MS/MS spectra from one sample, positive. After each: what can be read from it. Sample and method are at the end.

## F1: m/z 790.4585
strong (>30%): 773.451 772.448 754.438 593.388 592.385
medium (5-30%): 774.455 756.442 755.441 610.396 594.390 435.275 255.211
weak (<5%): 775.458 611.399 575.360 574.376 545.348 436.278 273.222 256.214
Precursor loses H2O to 772.448, 2 H2O to 754.438, C6H12O6 to 610.396. Retention time: 3.8 min.

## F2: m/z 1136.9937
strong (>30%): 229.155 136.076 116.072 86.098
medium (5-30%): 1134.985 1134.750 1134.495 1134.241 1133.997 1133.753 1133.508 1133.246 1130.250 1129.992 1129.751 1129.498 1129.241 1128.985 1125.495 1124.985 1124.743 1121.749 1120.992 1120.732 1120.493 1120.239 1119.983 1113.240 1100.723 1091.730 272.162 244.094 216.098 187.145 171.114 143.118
Fragments with one fitting formula: 116.072 C5H10NO2+, 86.098 C5H12N+. Possible markers: 86.098 (leucine or isoleucine immonium). Retention time: 5.2 min.

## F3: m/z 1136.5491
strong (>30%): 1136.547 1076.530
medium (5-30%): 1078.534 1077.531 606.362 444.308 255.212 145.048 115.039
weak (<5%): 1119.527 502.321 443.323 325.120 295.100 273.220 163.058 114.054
Precursor loses C2H4O2 to 1076.530. Fragments with one fitting formula: 115.039 C5H7O3+. Retention time: 4.6 min.

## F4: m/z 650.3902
strong (>30%): 650.391 [C35H56NO10+ precursor] 608.379 [C33H54NO9+] 255.210
medium (5-30%): 632.381 [C35H54NO9+] 609.386 590.369 [C33H52NO8+] 435.276 [C25H39O6+] 273.223 [C19H29O+] 257.225 256.216 161.133 [C12H17+] 156.102 [C8H14NO2+] 154.087 [C8H12NO2+] 147.117 [C11H15+]
weak (<5%): 633.384 610.387 592.386 [C33H54NO8+] 591.370 588.407 534.345 [C30H48NO7+] 470.326 457.210 [C22H33O10+] 436.278 428.317 [C27H42NO3+] 410.308 [C27H40NO2+] 199.150 173.135 162.136 159.116 155.092 145.095 145.052 126.088 85.029 [C4H5O2+]
Best ion formula, uncertain: C35H56NO10+. Retention time: 4.5 min.

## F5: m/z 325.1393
strong (>30%): 191.082 [C10H11N2O2+ (piece *n1c(=O)c(=O)[nH]c2cc(C)c(C)cc21)]
medium (5-30%): 192.086 182.051 175.087 [C10H11N2O+] 173.074 147.087 135.081 [C9H11O+] 110.077
weak (<5%): 145.074
Likely Quinoxalinedione + 2Methyl +, Cc1cc2[nH]c(=O)c(=O)n(CC(O)C(O)C(O)CO)c2cc1C (C15H20N2O6, [M+H]+). Class: Diazanaphthalenes. Retention time: 3.2 min.
Possible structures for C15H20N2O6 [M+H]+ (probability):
Quinoxalinedione + 2Methyl +, Cc1cc2[nH]c(=O)c(=O)n(CC(O)C(O)C(O)CO)c2cc1C: 0.77
Cc1cc2[nH]c(=O)c(=O)[nH]c2c(CC(O)C(O)C(O)CO)c1C: 0.05
none of these: 0.18

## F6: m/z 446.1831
strong (>30%): 284.128 [C17H18NO3+] 147.045 [C9H7O2+]
medium (5-30%): 285.133 148.049 121.065 [C8H9O+]
weak (<5%): 326.137 286.133 119.052
[M+H]+ of C23H27NO8; a weak lead is O=C(C=Cc1ccc(OC2OC(CO)C(O)C(O)C2O)cc1)NCCc1ccc(O)cc1 or something close to it. Class: Organooxygen compounds. Retention time: 3.5 min.
Possible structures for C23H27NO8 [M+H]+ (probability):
O=C(C=Cc1ccc(O)cc1)NCCc1ccc(OC2OC(CO)C(O)C(O)C2O)cc1: 0.30
O=C(C=Cc1ccc(OC2OC(CO)C(O)C(O)C2O)cc1)NCCc1ccc(O)cc1: 0.30
none of these: 0.40

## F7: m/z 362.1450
strong (>30%): 163.040 [C9H7O3+]
medium (5-30%): 307.088 269.031 165.055 [C9H9O3+] 164.040 145.026 135.044 [C8H7O2+] 127.037 123.045 [C7H7O2+]
weak (<5%): 240.025
Ion C15H24NO9+, likely [M+NH4]+ of C15H20O9; structure open. Retention time: 1.3 min.
Possible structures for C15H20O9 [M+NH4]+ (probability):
O=C(C=Cc1ccc(O)c(O)c1)OCC(O)C(O)C(O)C(O)CO (in silico): 0.18
none of these: 0.82

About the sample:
Sample origin: Solanum lycopersicum
Instrument: maXis
Setting: Grocery Store
Method: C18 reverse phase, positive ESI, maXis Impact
Treatment: fresh
Organic: yes
Material: tomato fruit
Strain: cherry tomato
Extract: ethanol-water (19:1)
Study: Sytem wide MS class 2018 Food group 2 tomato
